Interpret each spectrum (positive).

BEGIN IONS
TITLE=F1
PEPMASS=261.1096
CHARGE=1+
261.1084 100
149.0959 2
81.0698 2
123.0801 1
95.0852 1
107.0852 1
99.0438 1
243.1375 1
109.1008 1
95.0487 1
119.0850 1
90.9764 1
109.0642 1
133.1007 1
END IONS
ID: Likely formula C13H18O4 ([M+Na]+, ion C13H18NaO4+). Estimated probability 0.83. RT = 4.4 min

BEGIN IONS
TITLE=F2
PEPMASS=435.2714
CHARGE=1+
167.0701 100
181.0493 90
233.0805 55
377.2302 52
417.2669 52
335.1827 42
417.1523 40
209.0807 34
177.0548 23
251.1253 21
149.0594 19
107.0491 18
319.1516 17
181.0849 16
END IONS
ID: By mass alone: 107.0491 C7H7O+. RT = 4.5 min

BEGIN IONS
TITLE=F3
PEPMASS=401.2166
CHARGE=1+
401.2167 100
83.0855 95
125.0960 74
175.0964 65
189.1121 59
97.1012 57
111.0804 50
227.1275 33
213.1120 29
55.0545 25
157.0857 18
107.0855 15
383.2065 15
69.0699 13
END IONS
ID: Neutral losses: H2O to 383.2065. Ion formula probably C20H33O8+. Estimated probability 0.70. RT = 4.5 min

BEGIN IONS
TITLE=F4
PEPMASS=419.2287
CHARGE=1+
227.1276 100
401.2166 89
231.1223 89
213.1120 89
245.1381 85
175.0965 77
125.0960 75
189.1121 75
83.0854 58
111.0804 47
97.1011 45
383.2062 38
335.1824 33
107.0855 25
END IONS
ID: Ion formula probably C20H35O9+. RT = 4.5 min

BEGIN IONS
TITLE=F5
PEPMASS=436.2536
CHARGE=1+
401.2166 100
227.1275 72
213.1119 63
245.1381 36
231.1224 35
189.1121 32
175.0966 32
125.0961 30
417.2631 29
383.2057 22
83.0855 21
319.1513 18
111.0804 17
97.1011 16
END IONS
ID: Neutral losses: H2O + NH3 to 401.2166. Fragment formulas: 401.2166 C20H33O8+, 227.1275 C12H19O4+, 213.1119 C11H17O4+. Ion formula probably C20H38NO9+. RT = 4.6 min

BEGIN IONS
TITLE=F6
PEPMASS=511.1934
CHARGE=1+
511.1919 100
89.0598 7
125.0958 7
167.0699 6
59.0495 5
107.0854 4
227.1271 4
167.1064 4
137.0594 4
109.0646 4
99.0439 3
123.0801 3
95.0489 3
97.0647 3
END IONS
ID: Likely formula C26H32O9 ([M+Na]+, ion C26H32NaO9+). This ion alone may not settle the call. Estimated probability 0.75. RT = 4.4 min

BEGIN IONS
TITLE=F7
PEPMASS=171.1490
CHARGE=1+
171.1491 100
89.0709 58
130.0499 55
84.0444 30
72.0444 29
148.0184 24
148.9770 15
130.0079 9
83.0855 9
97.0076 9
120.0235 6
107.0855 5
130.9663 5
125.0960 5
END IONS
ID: Peaks explained: 89.0709 C3H9N2O+, 84.0444 C4H6NO+, 72.0444 C3H6NO+. Ion formula probably C9H19N2O+. Estimated probability 0.66. RT = 4.5 min.
Structure candidates for C9H18N2O [M+H]+, most likely first: 3-Cyclohexyl-1,1-dimethylurea, CN(C)C(=O)NC1CCCCC1 39%; something else 61%

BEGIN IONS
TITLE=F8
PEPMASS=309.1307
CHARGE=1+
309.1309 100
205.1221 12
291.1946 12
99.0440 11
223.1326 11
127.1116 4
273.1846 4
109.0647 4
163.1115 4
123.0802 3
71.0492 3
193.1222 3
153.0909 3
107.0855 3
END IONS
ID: Ion formula probably C14H22NaO6+. This ion alone may not settle the call. Estimated probability 0.88. RT = 4.5 min

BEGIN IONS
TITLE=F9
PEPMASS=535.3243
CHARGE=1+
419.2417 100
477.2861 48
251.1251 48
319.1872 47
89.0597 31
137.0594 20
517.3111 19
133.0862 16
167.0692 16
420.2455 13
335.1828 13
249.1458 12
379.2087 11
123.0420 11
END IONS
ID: By mass alone: 133.0862 C6H13O3+, 89.0597 C4H9O2+. Often a marker: 133.0862 (polyethylene glycol unit), 89.0597 (polyethylene glycol unit); isomers are possible. Tentative formulas, best first: C28H48NaO8+ (87% of fragment height). RT = 4.5 min

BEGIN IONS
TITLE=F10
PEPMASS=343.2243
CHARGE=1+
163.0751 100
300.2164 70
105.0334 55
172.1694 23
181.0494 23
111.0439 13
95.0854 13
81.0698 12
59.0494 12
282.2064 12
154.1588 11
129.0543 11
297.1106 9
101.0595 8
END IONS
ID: By mass alone: 172.1694 C10H22NO+, 111.0439 C6H7O2+, 95.0854 C7H11+. RT = 4.4 min

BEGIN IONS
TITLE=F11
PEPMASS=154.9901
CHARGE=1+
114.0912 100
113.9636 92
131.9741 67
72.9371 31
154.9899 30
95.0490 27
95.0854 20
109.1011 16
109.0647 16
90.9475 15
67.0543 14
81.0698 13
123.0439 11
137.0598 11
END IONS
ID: Reads as iron adduct ion (FeC4H7N2O+). This scan alone may not settle the call. Estimated probability 0.93. RT = 4.5 min

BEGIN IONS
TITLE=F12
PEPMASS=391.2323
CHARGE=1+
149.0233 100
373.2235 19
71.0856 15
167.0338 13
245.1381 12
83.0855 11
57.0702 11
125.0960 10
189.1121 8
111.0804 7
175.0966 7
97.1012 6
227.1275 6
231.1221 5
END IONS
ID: Ion formula probably C19H35O8+. RT = 4.4 min

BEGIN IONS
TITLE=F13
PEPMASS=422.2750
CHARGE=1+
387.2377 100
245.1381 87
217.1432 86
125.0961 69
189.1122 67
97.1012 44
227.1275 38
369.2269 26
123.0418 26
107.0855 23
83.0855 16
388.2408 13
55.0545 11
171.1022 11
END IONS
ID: Neutral losses: H2O + NH3 to 387.2377. Ion formula probably C20H40NO8+. RT = 4.6 min

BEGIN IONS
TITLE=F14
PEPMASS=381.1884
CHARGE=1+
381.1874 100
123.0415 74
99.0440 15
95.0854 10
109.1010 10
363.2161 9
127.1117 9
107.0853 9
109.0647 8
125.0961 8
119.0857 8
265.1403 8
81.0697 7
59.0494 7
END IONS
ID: Ion formula probably C18H30NaO7+. This ion alone may not settle the call. Estimated probability 0.75. RT = 4.5 min

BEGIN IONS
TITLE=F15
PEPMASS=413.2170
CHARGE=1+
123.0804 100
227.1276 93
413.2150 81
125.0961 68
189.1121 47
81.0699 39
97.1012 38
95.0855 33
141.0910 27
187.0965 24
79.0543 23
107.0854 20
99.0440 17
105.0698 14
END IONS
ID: Ion formula probably C21H33O8+. This ion alone may not settle the call. Estimated probability 0.88. RT = 4.6 min

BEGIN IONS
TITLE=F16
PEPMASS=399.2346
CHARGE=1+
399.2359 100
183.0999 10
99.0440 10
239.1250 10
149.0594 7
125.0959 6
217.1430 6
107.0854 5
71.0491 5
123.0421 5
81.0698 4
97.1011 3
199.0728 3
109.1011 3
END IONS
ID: Likely formula C19H36O7 ([M+Na]+, ion C19H36NaO7+). Estimated probability 0.80. RT = 4.4 min

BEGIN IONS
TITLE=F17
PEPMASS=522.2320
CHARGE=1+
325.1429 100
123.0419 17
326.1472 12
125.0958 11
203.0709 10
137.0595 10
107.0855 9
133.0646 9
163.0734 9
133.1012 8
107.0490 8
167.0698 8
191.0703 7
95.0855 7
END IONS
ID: By mass alone: 133.1012 C10H13+, 107.0855 C8H11+, 107.0490 C7H7O+. RT = 4.5 min

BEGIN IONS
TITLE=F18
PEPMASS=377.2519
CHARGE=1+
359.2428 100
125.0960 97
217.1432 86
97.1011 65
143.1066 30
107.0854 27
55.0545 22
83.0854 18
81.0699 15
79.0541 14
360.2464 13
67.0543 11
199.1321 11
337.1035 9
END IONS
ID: Ion formula probably C19H37O7+. RT = 4.4 min

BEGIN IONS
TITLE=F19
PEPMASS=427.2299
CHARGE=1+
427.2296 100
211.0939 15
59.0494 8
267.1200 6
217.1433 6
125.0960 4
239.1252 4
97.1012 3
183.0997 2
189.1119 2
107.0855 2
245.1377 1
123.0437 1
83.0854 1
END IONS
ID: Main product ions: 267.1200 C12H20NaO5+, 211.0939 C9H16NaO4+, 59.0494 C3H7O+. Ion formula probably C20H36NaO8+. RT = 4.6 min

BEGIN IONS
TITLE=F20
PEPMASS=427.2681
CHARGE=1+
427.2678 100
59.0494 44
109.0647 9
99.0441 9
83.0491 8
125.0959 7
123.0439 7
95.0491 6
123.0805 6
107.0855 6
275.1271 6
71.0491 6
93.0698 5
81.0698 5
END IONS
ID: Tentative formulas, best first: C23H39O7+ (95% of fragment height). Assuming C23H39O7+: peaks explained: 109.0647 C7H9O+, 99.0441 C5H7O2+, 59.0494 C3H7O+. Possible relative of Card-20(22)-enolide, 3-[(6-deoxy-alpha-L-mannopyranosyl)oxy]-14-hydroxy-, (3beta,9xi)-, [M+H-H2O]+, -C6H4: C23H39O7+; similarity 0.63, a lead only. RT = 4.4 min

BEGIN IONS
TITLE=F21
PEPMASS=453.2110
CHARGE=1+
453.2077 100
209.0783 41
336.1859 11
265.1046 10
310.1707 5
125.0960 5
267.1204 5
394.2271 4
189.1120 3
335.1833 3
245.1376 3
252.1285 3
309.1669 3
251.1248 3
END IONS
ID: Ion formula probably C21H34NaO9+. Estimated probability 0.61. RT = 4.5 min

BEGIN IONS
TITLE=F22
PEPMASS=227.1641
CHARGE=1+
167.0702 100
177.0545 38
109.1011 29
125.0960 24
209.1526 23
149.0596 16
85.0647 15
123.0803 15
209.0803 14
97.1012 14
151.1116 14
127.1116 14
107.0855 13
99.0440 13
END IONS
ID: Neutral losses: H2O to 209.1526. Likely formula C13H22O3 ([M+H]+, ion C13H23O3+). Estimated probability 0.94. RT = 4.6 min

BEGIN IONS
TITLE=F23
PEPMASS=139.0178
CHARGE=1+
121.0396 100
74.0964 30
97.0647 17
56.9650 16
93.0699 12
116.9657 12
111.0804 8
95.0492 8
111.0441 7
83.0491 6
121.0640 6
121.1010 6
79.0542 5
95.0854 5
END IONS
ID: Unknown. RT = 4.6 min

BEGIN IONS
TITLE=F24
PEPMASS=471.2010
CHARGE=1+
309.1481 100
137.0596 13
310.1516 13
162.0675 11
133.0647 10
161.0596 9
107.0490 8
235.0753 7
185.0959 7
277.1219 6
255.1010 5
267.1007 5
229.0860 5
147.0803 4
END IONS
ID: Neutral losses: C6H10O5 to 309.1481. Fragment formulas: 309.1481 C20H21O3+, 161.0596 C10H9O2+, 137.0596 C8H9O2+, 133.0647 C9H9O+. Ion formula probably C26H31O8+. Estimated probability 0.75. RT = 4.4 min

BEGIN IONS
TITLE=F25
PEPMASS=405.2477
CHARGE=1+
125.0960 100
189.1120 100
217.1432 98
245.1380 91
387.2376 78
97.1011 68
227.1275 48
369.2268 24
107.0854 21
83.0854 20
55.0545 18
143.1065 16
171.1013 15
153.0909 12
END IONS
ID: Neutral losses: H2O to 387.2376, 2 H2O to 369.2268. Assigned ions: 387.2376 C20H35O7+, 245.1380 C12H21O5+, 227.1275 C12H19O4+, 217.1432 C11H21O4+, 189.1120 C9H17O4+, 97.1011 C7H13+. Ion formula probably C20H37O8+. RT = 4.6 min

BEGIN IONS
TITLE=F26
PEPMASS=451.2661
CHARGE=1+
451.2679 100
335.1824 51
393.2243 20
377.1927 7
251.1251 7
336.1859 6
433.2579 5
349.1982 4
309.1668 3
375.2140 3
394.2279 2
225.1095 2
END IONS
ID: Ion formula probably C23H40NaO7+. This scan alone may not settle the call. Estimated probability 0.74. RT = 4.5 min

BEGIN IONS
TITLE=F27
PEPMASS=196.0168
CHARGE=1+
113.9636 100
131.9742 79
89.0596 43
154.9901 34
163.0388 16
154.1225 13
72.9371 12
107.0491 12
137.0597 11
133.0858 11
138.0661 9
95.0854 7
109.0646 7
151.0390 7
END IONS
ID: Reads as iron adduct ion (FeC6H10N3O+). Estimated probability 0.60. RT = 4.4 min

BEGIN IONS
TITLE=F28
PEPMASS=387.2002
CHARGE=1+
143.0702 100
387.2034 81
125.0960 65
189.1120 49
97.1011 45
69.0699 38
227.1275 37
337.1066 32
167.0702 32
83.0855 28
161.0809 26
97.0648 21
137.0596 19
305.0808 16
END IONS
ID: Likely formula C19H30O8 ([M+H]+, ion C19H31O8+). Estimated probability 0.77. RT = 4.4 min

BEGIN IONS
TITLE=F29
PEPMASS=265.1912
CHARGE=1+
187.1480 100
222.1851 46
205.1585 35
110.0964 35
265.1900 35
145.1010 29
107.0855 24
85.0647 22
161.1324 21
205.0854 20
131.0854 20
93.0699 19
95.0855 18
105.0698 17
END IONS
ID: Neutral losses: HNCO to 222.1851. By mass alone: 145.1010 C11H13+, 110.0964 C7H12N+, 107.0855 C8H11+. Tentative formulas, best first: C15H25N2O2+ (87% of fragment height). RT = 4.4 min

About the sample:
Source given for the study: built environment
Acquired on: Q Exactive
Study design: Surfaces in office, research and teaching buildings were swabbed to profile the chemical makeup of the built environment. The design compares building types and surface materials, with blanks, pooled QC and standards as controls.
Material: metal surface swab
Extract: 50% ethanol
Method: C18 positive ESI Q Exactive Plus
Surface location: water_fountain
Setting: research building
Data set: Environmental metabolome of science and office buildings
